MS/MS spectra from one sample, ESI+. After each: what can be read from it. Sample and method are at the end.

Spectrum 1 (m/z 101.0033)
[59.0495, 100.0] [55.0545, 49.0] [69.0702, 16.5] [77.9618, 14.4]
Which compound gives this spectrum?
The ion is C2H6NaOS+. This ion alone may not settle the call. Some main peaks are unassigned, so the spectrum may be mixed. The spectrum may be mixed. RT 12.1 min. CE 35.

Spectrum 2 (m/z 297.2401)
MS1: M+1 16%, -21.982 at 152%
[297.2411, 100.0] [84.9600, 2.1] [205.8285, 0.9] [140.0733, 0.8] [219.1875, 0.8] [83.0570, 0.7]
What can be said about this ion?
The ion is C16H34NaO3+. This ion alone may not settle the call. RT 12.1 min. CE 35.

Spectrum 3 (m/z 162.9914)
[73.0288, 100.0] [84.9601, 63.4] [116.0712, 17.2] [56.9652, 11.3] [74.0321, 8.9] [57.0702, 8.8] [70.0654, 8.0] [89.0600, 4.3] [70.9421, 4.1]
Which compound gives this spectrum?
Not annotated. The spectrum may be mixed. RT 12.1 min. CE 35.

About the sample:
Sample origin: Vibrio cholerae
MS platform: Thermo Fusion Orbitrap
Sample metadata: method: rp pos; strain: N16961 background; material: bacterial cells; sample source: Bacterial origin; factor: mutanat
Study: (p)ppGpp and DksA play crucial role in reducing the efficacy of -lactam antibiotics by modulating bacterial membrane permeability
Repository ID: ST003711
